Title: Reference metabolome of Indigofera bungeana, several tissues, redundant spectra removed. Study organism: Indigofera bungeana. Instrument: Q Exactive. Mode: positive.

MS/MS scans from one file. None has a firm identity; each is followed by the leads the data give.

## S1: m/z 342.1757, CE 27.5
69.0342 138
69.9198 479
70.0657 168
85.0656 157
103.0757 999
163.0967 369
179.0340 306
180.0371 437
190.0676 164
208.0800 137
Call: By mass alone: 163.0967 C7H15O4+, 103.0757 C5H11O2+. Formula: undetermined. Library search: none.

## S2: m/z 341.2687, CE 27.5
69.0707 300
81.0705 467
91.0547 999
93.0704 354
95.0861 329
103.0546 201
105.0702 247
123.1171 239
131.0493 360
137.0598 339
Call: C20H37O4+; most likely C20H36O4 as [M+H]+. No structure assigned. Estimated probability 0.84.
Peak assignments: 137.0598: C8H9O2+ | 131.0493: C9H7O+ | 123.1171: C9H15+ | 105.0702: C8H9+ | 103.0546: C8H7+ | 95.0861: C7H11+ | 93.0704: C7H9+ | 91.0547: C7H7+ | 81.0705: C6H9+ | 69.0707: C5H9+

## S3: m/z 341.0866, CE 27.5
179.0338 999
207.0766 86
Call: [M+H]+ of C15H16O9; a weak lead is Esculin, O=c1ccc2cc(OC3OC(CO)C(O)C(O)C3O)c(O)cc2o1 or something close to it. Estimated probability 0.50.
Peak assignments: 179.0338: C9H7O4+

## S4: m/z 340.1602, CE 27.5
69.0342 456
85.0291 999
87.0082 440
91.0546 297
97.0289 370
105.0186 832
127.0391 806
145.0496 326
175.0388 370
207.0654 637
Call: Ion formula probably C13H26NO9+. Estimated probability 0.58.
Peak assignments: 207.0654: C11H11O4+ | 175.0388: C10H7O3+ | 145.0496: C6H9O4+ | 127.0391: C6H7O3+ | 105.0186: C3H5O4+ | 97.0289: C5H5O2+ | 91.0546: C7H7+ | 87.0082: C3H3O3+ | 85.0291: C4H5O2+ | 69.0342: C4H5O+

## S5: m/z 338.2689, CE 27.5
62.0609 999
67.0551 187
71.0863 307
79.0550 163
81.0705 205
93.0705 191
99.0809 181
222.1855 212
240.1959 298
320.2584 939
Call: Likely the lipid NAE 18:3;O (C20H35NO3, [M+H]+). Estimated probability 0.81.
Peak assignments: 320.2584: C20H34NO2+ loss of H2O | 240.1959: C14H26NO2+ loss of C6H10O | 222.1855: C14H24NO+ | 99.0809: C6H11O+ | 93.0705: C7H9+ | 81.0705: C6H9+ | 79.0550: C6H7+ | 71.0863: C5H11+ | 67.0551: C5H7+ | 62.0609: C2H8NO+

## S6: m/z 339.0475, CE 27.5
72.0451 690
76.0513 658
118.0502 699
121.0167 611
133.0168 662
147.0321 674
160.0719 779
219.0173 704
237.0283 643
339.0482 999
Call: By mass alone: 118.0502 C4H8NO3+. Formula: undetermined. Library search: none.

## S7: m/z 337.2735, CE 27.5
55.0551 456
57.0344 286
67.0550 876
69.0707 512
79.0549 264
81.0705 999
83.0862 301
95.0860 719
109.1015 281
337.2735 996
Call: Likely the lipid MG 18:2 (C21H38O4, [M+H-H2O]+). Estimated probability 0.70.
Peak assignments: 337.2735: precursor | 109.1015: C8H13+ | 95.0860: C7H11+ | 83.0862: C6H11+ | 81.0705: C6H9+ | 79.0549: C6H7+ | 69.0707: C5H9+ | 67.0550: C5H7+ | 57.0344: C3H5O+ | 55.0551: C4H7+

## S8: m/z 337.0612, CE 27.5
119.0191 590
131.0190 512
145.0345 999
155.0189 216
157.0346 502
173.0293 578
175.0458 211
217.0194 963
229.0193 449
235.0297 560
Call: Formula: undetermined. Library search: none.

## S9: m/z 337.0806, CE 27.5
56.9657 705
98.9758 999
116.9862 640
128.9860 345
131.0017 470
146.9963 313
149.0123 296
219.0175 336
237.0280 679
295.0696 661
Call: Probably not a sample metabolite as such: calcium adduct ion, CaC11H21O9+. Estimated probability 0.89.

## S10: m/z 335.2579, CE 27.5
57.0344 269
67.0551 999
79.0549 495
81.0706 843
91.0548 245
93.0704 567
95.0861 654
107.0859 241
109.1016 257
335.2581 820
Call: Tentatively the lipid MG 18:3 (C21H36O4, [M+H-H2O]+). Estimated probability 0.60.
Peak assignments: 335.2581: precursor | 109.1016: C8H13+ | 107.0859: C8H11+ | 95.0861: C7H11+ | 93.0704: C7H9+ | 91.0548: C7H7+ | 81.0706: C6H9+ | 79.0549: C6H7+ | 67.0551: C5H7+ | 57.0344: C3H5O+

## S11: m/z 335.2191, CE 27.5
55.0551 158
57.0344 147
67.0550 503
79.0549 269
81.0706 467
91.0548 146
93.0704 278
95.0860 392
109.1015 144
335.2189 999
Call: C18H32NaO4+; most likely C18H32O4 as [M+Na]+. No structure assigned. Estimated probability 0.76.
Peak assignments: 335.2189: precursor | 109.1015: C8H13+ | 95.0860: C7H11+ | 93.0704: C7H9+ | 91.0548: C7H7+ | 81.0706: C6H9+ | 79.0549: C6H7+ | 67.0550: C5H7+ | 57.0344: C3H5O+ | 55.0551: C4H7+

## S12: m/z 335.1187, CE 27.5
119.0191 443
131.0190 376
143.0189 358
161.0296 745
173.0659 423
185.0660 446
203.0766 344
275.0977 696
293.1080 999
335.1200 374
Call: Neutral losses: C2H2O to 293.1080, C2H4O2 to 275.0977, C5H8O4 to 203.0766, C6H10O5 to 173.0659. Formula: undetermined. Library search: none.

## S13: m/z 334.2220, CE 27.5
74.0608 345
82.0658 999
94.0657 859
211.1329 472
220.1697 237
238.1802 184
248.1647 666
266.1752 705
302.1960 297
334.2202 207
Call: Ion formula probably C16H32NO6+. Estimated probability 0.82.
Peak assignments: 334.2202: precursor | 302.1960: C15H28NO5+ loss of CH4O | 266.1752: C15H24NO3+ loss of CH8O3 | 248.1647: C15H22NO2+ loss of CH10O4 | 238.1802: C14H24NO2+ loss of C2H8O4 | 220.1697: C14H22NO+ | 94.0657: C6H8N+ | 82.0658: C5H8N+ | 74.0608: C3H8NO+

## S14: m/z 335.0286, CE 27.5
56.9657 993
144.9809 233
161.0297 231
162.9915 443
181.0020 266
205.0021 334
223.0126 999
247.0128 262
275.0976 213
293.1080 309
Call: Probably not a sample metabolite as such: calcium adduct ion, CaC10H15O10+. Estimated probability 0.63.

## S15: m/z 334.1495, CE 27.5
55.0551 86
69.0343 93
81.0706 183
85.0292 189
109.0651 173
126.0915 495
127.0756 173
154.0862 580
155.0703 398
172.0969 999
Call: C14H24NO8+; most likely C14H23NO8 as [M+H]+. No structure assigned. Estimated probability 0.75.
Peak assignments: 172.0969: C8H14NO3+ | 155.0703: C8H11O3+ | 154.0862: C8H12NO2+ | 127.0756: C7H11O2+ | 126.0915: C7H12NO+ | 109.0651: C7H9O+ | 85.0292: C4H5O2+ | 81.0706: C6H9+ | 69.0343: C4H5O+ | 55.0551: C4H7+
